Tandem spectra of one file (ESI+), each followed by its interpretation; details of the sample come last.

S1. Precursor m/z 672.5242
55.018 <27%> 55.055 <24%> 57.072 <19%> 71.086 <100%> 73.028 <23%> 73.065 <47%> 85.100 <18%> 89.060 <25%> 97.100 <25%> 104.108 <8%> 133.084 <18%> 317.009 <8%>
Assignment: Ion formula probably C34H74NO11+. This scan alone may not settle the call. Eluted at 260 s.
Possible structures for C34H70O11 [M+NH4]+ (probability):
CCCCCCCCCCCCCCOCCOCCOCCOCCOCCOCCOCCOCCOCCOCCO, p=13%
something else, p=87%
Peak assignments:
55.018 C3H3O+
71.086 C5H11+
73.028 C3H5O2+
73.065 C4H9O+
85.100 C6H13+
89.060 C4H9O2+
97.100 C7H13+

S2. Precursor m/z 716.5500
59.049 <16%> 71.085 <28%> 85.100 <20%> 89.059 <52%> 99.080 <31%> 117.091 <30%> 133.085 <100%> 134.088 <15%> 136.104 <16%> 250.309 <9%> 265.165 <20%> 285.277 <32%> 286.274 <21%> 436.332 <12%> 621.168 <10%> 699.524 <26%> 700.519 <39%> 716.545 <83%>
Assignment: Precursor loses NH3 to 699.524. Small ions: 89.059 C4H9O2+, 71.085 C5H11+, 59.049 C3H7O+. Often a marker: 89.059 (polyethylene glycol unit); isomers are possible. Eluted at 260 s.

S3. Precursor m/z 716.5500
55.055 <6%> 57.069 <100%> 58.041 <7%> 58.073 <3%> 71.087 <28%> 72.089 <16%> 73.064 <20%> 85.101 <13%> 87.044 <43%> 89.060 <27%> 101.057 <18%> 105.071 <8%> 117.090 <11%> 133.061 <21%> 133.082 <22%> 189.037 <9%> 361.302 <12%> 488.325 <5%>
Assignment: Likely formula C36H74O12 ([M+NH4]+, ion C36H78NO12+). This scan alone may not settle the call. Eluted at 261 s.
Possible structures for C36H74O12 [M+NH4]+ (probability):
CCCCCCCCCCCCCCOCCOCCOCCOCCOCCOCCOCCOCCOCCOCCOCCO, p=15%
something else, p=85%
Peak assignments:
55.055 C4H7+
57.069 C4H9+
73.064 C4H9O+
85.101 C6H13+
87.044 C4H7O2+
89.060 C4H9O2+

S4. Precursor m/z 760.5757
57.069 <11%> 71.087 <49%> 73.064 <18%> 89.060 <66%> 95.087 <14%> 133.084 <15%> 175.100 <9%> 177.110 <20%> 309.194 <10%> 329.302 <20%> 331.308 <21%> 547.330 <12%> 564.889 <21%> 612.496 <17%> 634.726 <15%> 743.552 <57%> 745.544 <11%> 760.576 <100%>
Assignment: Ion formula probably C38H82NO13+. Eluted at 261 s.
Peak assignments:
73.064 C4H9O+
89.060 C4H9O2+
175.100 C11H13NO+•
309.194 C17H27NO4+•
547.330 C24H51O13+
743.552 C38H79O13+ loss of NH3
760.576 C38H82NO13+ (precursor)

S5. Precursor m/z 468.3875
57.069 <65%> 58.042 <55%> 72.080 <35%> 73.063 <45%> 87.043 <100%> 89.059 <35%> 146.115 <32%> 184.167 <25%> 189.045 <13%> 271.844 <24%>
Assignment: Small ions: 89.059 C4H9O2+, 72.080 C4H10N+, 57.069 C4H9+. Often a marker: 89.059 (polyethylene glycol unit); isomers are possible. Eluted at 261 s.

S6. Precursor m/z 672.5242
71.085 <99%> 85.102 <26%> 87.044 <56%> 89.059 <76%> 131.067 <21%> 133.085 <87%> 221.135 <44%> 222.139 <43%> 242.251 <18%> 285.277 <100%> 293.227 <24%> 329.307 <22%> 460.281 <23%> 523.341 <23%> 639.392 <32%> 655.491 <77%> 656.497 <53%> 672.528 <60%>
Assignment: Ion formula probably C34H74NO11+. Eluted at 262 s.

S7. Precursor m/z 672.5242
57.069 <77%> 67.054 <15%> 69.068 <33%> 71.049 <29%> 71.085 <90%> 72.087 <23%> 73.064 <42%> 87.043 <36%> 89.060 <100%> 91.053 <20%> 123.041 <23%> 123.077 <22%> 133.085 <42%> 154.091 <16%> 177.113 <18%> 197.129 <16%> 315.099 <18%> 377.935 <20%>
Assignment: Likely formula C34H70O11 ([M+NH4]+, ion C34H74NO11+). Eluted at 262 s.
Possible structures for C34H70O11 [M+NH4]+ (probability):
CCCCCCCCCCCCCCOCCOCCOCCOCCOCCOCCOCCOCCOCCOCCO, p=49%
CCCCCCCOCCOCCOCCOCCOCCOCCOCCOCCOCCOCCOCCCCCCC, p=4%
CCCCCCCCCCOCCOCCOCCOCCOCCOCCOCCOCCOCCOCCOCCCC, p=3%
something else, p=44%
Peak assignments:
57.069 C4H9+
67.054 C5H7+
71.049 C4H7O+
71.085 C5H11+
73.064 C4H9O+
89.060 C4H9O2+

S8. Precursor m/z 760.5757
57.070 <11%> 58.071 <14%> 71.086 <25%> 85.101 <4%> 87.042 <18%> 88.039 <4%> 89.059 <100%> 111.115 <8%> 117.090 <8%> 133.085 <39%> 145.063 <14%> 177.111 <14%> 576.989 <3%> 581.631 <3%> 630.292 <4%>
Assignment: Likely formula C38H78O13 ([M+NH4]+, ion C38H82NO13+). Likely class: Organooxygen compounds. This scan alone may not settle the call. Eluted at 262 s.
Possible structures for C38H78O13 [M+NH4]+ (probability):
CCCCCCCCCCCCCCOCCOCCOCCOCCOCCOCCOCCOCCOCCOCCOCCOCCO, p=38%
CCCCCCCCCCCCOCCOCCOCCOCCOCCOCCOCCOCCOCCOCCOCCOCCOCC, p=3%
something else, p=59%
Peak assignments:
57.070 C4H9+
71.086 C5H11+
85.101 C6H13+
89.059 C4H9O2+
117.090 C6H13O2+

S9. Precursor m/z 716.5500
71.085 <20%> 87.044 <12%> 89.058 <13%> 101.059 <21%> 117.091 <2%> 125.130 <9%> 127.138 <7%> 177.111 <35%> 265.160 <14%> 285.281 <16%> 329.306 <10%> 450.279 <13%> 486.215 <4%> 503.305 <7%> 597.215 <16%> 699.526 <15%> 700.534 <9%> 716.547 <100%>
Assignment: Likely formula C36H74O12 ([M+NH4]+, ion C36H78NO12+). Eluted at 262 s.

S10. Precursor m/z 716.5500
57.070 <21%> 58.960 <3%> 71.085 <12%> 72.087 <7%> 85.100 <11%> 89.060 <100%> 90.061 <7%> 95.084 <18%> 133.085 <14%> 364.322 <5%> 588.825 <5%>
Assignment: Tentatively CCCCCCCCCCCCCCOCCOCCOCCOCCOCCOCCOCCOCCOCCOCCOCCO or a related isomer (C36H74O12, [M+NH4]+). Likely class: Organooxygen compounds. Eluted at 262 s.
Possible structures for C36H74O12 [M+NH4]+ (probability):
CCCCCCCCCCCCCCOCCOCCOCCOCCOCCOCCOCCOCCOCCOCCOCCO, p=30%
something else, p=70%
Peak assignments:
57.070 C4H9+
71.085 C5H11+
85.100 C6H13+
89.060 C4H9O2+
364.322 C23H42NO2+

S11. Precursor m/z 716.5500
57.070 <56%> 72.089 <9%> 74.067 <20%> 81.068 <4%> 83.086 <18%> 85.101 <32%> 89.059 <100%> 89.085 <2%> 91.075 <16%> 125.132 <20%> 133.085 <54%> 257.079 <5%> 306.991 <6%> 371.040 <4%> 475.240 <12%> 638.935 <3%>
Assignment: Likely formula C36H74O12 ([M+NH4]+, ion C36H78NO12+). Eluted at 263 s.
Peak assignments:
57.070 C4H9+
83.086 C6H11+
85.101 C6H13+
89.059 C4H9O2+
91.075 C4H11O2+
125.132 C9H17+
133.085 C6H13O3+

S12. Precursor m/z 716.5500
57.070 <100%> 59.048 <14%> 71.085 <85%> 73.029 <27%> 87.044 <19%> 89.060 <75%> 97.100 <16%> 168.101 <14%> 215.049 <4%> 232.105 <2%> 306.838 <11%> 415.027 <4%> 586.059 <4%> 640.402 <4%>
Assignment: Ion formula probably C36H78NO12+. Eluted at 263 s.
Possible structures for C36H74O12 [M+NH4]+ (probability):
CCCCCCCCCCCCCCOCCOCCOCCOCCOCCOCCOCCOCCOCCOCCOCCO, p=35%
something else, p=65%
Peak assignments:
57.070 C4H9+
59.048 C3H7O+
71.085 C5H11+
73.029 C3H5O2+
87.044 C4H7O2+
89.060 C4H9O2+
97.100 C7H13+
168.101 C9H14NO2+

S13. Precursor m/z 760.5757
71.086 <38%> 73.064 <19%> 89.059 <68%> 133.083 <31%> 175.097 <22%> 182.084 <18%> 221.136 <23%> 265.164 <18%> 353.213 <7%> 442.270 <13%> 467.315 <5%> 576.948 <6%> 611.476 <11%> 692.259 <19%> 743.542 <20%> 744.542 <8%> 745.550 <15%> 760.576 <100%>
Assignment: Likely formula C38H78O13 ([M+NH4]+, ion C38H82NO13+). Likely class: Organooxygen compounds. This scan alone may not settle the call. Eluted at 263 s.
Possible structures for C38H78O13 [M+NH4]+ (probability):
CCCCCCCCCCCCCCOCCOCCOCCOCCOCCOCCOCCOCCOCCOCCOCCOCCO, p=38%
CCCCCCCCCCCCOCCOCCOCCOCCOCCOCCOCCOCCOCCOCCOCCOCCOCC, p=3%
something else, p=59%
Peak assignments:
71.086 C5H11+
73.064 C4H9O+
89.059 C4H9O2+
175.097 C8H15O4+
265.164 C12H25O6+
353.213 C23H29O3+
760.576 C38H82NO13+ (precursor)

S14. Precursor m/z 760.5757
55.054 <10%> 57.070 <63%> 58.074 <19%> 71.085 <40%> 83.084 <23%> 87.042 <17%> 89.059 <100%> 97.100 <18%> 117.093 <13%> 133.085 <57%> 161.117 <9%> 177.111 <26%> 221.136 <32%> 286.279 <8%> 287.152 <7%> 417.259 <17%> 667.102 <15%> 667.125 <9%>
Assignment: Tentatively CCCCCCCCCCCCCCOCCOCCOCCOCCOCCOCCOCCOCCOCCOCCOCCOCCO or a related isomer (C38H78O13, [M+NH4]+). Likely class: Organooxygen compounds. Eluted at 263 s.
Possible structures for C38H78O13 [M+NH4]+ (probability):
CCCCCCCCCCCCCCOCCOCCOCCOCCOCCOCCOCCOCCOCCOCCOCCOCCO, p=50%
something else, p=50%
Peak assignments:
55.054 C4H7+
57.070 C4H9+
71.085 C5H11+
89.059 C4H9O2+
133.085 C6H13O3+
161.117 C8H17O3+

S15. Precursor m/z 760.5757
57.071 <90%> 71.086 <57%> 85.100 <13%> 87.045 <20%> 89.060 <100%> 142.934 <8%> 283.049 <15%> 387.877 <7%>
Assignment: Likely formula C38H78O13 ([M+NH4]+, ion C38H82NO13+). Likely class: Organooxygen compounds. This scan alone may not settle the call. Eluted at 263 s.
Possible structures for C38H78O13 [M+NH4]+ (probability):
CCCCCCCCCCCCCCOCCOCCOCCOCCOCCOCCOCCOCCOCCOCCOCCOCCO, p=38%
CCCCCCCCCCCCOCCOCCOCCOCCOCCOCCOCCOCCOCCOCCOCCOCCOCC, p=3%
something else, p=59%
Peak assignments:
71.086 C5H11+
87.045 C4H7O2+
89.060 C4H9O2+

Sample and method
Sample origin: Tunicata
MS platform: 6545 Q-TOF LC/MS
Preparation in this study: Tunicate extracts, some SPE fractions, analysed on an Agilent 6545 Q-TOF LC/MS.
Method: Agilent 6545 Q-TOF LC/MS
Material: tunicate
Study: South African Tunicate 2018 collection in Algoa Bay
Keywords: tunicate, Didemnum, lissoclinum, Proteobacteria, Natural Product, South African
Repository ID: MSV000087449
